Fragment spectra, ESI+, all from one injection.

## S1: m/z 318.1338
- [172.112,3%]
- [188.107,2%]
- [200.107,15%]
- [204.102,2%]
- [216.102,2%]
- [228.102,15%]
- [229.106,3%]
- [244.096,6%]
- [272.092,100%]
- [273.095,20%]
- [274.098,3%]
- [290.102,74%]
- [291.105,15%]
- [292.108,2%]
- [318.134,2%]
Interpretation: C17H20NO5+; most likely C17H19NO5 as [M+H]+. No structure assigned. Elutes at 304 s.
Annotated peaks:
m/z 200.107 C13H14NO+ loss of C4H6O4
m/z 228.102 C14H14NO2+ loss of C3H6O3
m/z 244.096 C14H14NO3+ loss of C3H6O2
m/z 272.092 C15H14NO4+ loss of C2H6O
m/z 290.102 C15H16NO5+ loss of C2H4
m/z 318.134 C17H20NO5+ (precursor)

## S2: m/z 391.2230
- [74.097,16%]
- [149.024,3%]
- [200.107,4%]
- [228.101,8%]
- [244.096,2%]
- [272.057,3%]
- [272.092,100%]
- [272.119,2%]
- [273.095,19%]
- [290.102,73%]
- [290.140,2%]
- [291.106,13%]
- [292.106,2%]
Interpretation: Candidate ion formulas, none certain: C21H31N2O5+ (score 0.10, explains 37%). Fragments with one fitting formula: 74.097 C4H12N+. Elutes at 305 s.

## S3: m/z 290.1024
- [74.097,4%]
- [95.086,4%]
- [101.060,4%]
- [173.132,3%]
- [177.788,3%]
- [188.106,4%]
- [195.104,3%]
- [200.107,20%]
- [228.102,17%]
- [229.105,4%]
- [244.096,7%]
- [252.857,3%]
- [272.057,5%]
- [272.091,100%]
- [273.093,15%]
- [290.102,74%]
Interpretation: C15H16NO5+; most likely C15H15NO5 as [M+H]+. No structure assigned. Elutes at 305 s.
Annotated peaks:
m/z 101.060 C5H9O2+ loss of C10H7NO3
m/z 200.107 C13H14NO+ loss of C2H2O4
m/z 228.102 C14H14NO2+ loss of CH2O3
m/z 244.096 C14H14NO3+ loss of CH2O2
m/z 272.091 C15H14NO4+ loss of H2O
m/z 290.102 C15H16NO5+ (precursor)

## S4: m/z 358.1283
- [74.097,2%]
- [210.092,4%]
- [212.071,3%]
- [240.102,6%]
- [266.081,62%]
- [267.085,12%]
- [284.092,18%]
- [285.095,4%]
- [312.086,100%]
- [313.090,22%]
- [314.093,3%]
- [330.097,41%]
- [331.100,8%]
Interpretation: C19H20NO6+; most likely C19H19NO6 as [M+H]+. No structure assigned. Elutes at 315 s.
Annotated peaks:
m/z 240.102 C15H14NO2+ loss of C4H6O4
m/z 266.081 C16H12NO3+ loss of C3H8O3
m/z 284.092 C16H14NO4+ loss of C3H6O2
m/z 312.086 C17H14NO5+ loss of C2H6O
m/z 330.097 C17H16NO6+ loss of C2H4
Chance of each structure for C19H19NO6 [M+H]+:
CCOC(=O)c1cn2c(cc1=O)-c1cc3c(cc1CC2)OCC(O)CO3 (10%)
not listed (90%)

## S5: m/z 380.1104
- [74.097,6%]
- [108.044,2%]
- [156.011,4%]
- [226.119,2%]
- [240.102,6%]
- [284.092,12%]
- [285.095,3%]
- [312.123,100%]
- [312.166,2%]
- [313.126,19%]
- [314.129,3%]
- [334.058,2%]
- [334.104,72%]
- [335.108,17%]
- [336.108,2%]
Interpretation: C19H19NNaO6+; most likely C19H19NO6 as [M+Na]+. No structure assigned. Another ion of the same compound would help confirm this. Elutes at 315 s.
Annotated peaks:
m/z 74.097 C4H12N+
m/z 240.102 C15H14NO2+ loss of C4H5NaO4
m/z 284.092 C16H14NO4+ loss of C3H5NaO2
m/z 312.123 C18H18NO4+ loss of CHNaO2

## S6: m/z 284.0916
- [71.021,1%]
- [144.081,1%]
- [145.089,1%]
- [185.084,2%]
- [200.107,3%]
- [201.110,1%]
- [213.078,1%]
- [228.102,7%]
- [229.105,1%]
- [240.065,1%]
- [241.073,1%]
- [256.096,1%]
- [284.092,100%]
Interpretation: Ion formula probably C16H14NO4+. Elutes at 315 s.
Annotated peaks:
m/z 144.081 C10H10N+ loss of C6H4O4
m/z 185.084 C12H11NO+•
m/z 200.107 C13H14NO+ loss of C3O3
m/z 228.102 C14H14NO2+ loss of C2O2
m/z 240.065 C14H10NO3+ loss of C2H4O
m/z 241.073 C14H11NO3+•
m/z 256.096 C15H14NO3+ loss of CO
m/z 284.092 C16H14NO4+ (precursor)

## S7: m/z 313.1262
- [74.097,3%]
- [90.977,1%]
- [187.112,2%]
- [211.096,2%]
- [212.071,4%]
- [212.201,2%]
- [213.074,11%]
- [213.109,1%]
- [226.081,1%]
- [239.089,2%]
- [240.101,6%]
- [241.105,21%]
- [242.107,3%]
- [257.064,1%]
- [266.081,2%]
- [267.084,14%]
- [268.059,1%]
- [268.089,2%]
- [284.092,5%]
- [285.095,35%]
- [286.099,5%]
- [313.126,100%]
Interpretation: Candidate ion formulas, none certain: C19H21O2S+ (score 0.22, explains 53%). Losses from the precursor: C2H4 to 285.095, C2H6O to 267.084. Fragments with one fitting formula: 74.097 C4H12N+. Elutes at 315 s.

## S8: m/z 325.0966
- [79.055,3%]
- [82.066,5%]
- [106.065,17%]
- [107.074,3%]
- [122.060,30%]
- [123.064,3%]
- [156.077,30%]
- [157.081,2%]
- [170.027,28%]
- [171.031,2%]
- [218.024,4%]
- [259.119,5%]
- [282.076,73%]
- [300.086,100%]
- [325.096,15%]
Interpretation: Fragments with one fitting formula: 156.077 C6H10N3O2+, 122.060 C7H8NO+, 106.065 C7H8N+. Elutes at 321 s.

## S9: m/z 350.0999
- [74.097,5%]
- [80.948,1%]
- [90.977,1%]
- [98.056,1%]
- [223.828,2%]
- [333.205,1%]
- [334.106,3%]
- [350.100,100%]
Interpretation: Ion formula probably C18H17NNaO5+. This scan alone may not settle the call. Elutes at 322 s.

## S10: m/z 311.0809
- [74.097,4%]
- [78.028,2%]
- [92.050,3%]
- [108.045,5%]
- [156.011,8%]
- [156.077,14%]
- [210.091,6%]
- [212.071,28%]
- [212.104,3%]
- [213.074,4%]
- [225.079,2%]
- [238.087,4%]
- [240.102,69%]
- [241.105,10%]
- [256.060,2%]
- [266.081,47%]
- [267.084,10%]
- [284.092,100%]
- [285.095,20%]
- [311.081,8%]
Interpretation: Ion formula probably C12H15N4O4S+. The call may need more than this one scan. Some main peaks are unassigned, so the spectrum may be mixed. Elutes at 323 s.

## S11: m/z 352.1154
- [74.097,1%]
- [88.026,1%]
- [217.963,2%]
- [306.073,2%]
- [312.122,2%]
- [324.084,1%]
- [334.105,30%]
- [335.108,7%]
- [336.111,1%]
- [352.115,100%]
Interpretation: C18H19NNaO5+; most likely C18H19NO5 as [M+Na]+. No structure assigned. Elutes at 326 s.
Annotated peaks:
m/z 306.073 C16H13NNaO4+ loss of C2H6O
m/z 324.084 C16H15NNaO5+ loss of C2H4
m/z 334.105 C18H17NNaO4+ loss of H2O
m/z 352.115 C18H19NNaO5+ (precursor)

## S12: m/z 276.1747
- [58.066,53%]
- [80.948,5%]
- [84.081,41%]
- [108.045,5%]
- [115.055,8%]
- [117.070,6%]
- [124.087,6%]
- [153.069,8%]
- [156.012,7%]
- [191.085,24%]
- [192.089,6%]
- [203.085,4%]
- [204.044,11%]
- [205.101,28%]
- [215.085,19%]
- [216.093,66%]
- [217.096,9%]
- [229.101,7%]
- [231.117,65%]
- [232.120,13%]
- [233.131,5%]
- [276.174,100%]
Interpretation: Likely cyclobenzaprine, CN(C)CCC=C1c2ccccc2C=Cc2ccccc21 (C20H21N, [M+H]+). Class: Dibenzocycloheptenes. Elutes at 327 s.
Annotated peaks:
m/z 58.066 C3H8N+ dimethyliminium
m/z 84.081 C5H10N+ loss of C15H12
m/z 115.055 C9H7+ loss of C11H15N
m/z 117.070 C9H9+ loss of C11H13N
m/z 153.069 C12H9+ loss of C8H13N
m/z 191.085 C15H11+ loss of C5H11N
m/z 203.085 C16H11+ loss of C4H11N
m/z 205.101 C16H13+ loss of C4H9N
m/z 216.093 C17H12+•
m/z 231.117 C18H15+ loss of C2H7N
m/z 276.174 C20H22N+ (precursor)
Chance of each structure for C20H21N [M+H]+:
cyclobenzaprine, CN(C)CCC=C1c2ccccc2C=Cc2ccccc21 (74%)
not listed (26%)

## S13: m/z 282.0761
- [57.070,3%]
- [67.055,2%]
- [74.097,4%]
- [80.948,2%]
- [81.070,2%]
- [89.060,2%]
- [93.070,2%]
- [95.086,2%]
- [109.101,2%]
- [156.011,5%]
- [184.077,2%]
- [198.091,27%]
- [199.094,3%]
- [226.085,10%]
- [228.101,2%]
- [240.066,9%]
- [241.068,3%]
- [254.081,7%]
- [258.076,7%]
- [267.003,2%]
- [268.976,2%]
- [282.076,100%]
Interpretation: Ion formula probably C16H12NO4+. Elutes at 330 s.
Annotated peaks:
m/z 184.077 C12H10NO+ loss of C4H2O3
m/z 198.091 C13H12NO+ loss of C3O3
m/z 240.066 C14H10NO3+ loss of C2H2O
m/z 254.081 C15H12NO3+ loss of CO
m/z 282.076 C16H12NO4+ (precursor)

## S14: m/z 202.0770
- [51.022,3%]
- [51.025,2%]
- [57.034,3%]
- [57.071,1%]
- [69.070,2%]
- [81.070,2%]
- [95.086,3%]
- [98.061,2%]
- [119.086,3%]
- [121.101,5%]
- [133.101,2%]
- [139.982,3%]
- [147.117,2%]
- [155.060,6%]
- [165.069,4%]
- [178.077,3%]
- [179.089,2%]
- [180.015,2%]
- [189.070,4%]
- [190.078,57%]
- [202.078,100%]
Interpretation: Not annotated. Elutes at 333 s.

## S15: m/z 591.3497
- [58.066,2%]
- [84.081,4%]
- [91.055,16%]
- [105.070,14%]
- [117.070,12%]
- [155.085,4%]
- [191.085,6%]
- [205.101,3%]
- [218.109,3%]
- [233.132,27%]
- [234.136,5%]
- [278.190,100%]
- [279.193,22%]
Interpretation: Candidate ion formulas, none certain: C29H55N2O6S2+ (score 0.13, explains 93%). Fragments with one fitting formula: 117.070 C9H9+, 105.070 C8H9+, 91.055 C7H7+. Elutes at 335 s.

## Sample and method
MS platform: Q Exactive HF
Preparation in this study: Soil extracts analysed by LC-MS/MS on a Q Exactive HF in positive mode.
This injection: run type: pooled QC
Dataset: Tuebingen Forest Soil Meta-Metabolome
Tags: Soil, Meta-Metabolome
